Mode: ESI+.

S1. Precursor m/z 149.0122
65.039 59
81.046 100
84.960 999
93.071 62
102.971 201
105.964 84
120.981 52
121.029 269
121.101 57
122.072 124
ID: Mass differences fit C2H6O to 102.971. Low-mass fragments fit 81.046 C4H5N2+.

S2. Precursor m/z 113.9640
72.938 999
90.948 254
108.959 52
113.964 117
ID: Likely iron adduct ion: FeC2H4NO+.

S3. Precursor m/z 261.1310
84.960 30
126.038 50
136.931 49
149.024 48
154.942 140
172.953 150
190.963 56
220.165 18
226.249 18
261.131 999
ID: Unknown.

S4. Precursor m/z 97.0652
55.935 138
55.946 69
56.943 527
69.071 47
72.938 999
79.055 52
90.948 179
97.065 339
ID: Best ion formula, uncertain: C6H9O+. The call may need more than this one scan. Some main peaks are unassigned, so the spectrum may be mixed.

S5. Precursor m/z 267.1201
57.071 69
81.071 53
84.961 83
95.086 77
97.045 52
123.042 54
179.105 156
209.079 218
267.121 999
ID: Best ion formula, uncertain: C12H20NaO5+. A better scan would help confirm this.

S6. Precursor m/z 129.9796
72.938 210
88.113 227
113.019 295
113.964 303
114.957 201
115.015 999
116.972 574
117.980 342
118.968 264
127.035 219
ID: Likely inorganic or metal-containing ion.

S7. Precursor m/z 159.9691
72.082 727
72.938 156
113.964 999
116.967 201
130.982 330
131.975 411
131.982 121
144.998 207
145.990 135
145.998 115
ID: Likely inorganic or metal-containing ion.

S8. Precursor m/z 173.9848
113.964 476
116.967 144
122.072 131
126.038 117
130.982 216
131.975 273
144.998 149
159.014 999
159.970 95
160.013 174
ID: Likely inorganic or metal-containing ion.

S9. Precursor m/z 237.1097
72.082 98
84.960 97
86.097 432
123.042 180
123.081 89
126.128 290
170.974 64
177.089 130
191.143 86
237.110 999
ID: Mass differences fit C2H4O2 to 177.089. Low-mass fragments fit 123.081 C8H11O+, 72.082 C4H10N+.

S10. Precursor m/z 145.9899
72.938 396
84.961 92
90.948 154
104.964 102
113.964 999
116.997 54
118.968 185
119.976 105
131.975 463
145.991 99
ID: Likely inorganic or metal-containing ion.

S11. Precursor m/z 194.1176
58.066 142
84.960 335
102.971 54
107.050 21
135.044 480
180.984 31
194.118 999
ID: Mass differences fit C3H9N to 135.044. Peaks explained: 135.044 C8H7O2+, 58.066 C3H8N+. Tentatively (4-carboxyphenyl)methyl-trimethylazanium, C[N+](C)(C)Cc1ccc(C(=O)O)cc1 (C11H16NO2, [M]+).
Ranked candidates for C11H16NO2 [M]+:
(4-carboxyphenyl)methyl-trimethylazanium, C[N+](C)(C)Cc1ccc(C(=O)O)cc1: 53%
(3-carboxyphenyl)methyl-trimethylazanium, C[N+](C)(C)Cc1cccc(C(=O)O)c1: 5%
none of these: 42%

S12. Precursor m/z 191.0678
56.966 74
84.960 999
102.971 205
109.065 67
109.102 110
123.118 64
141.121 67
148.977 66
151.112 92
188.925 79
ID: Composition C9H12NaO3+; not identified further. This ion alone may not settle the call. Some main peaks are unassigned, so the spectrum may be mixed.

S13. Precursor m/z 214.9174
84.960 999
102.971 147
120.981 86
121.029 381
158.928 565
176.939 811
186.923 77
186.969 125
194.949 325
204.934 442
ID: Likely inorganic or metal-containing ion.

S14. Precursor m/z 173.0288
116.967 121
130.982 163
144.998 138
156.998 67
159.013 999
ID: Likely magnesium adduct ion: MgC4H6N4ONa+.

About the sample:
Acquired on: Q Exactive
Run type: standard
Material: chemical standards for GNPS library
Project: MSMS-Chooser - GNPS00007
Tags: GNPS, MSMS-Chooser, Chemical Standards
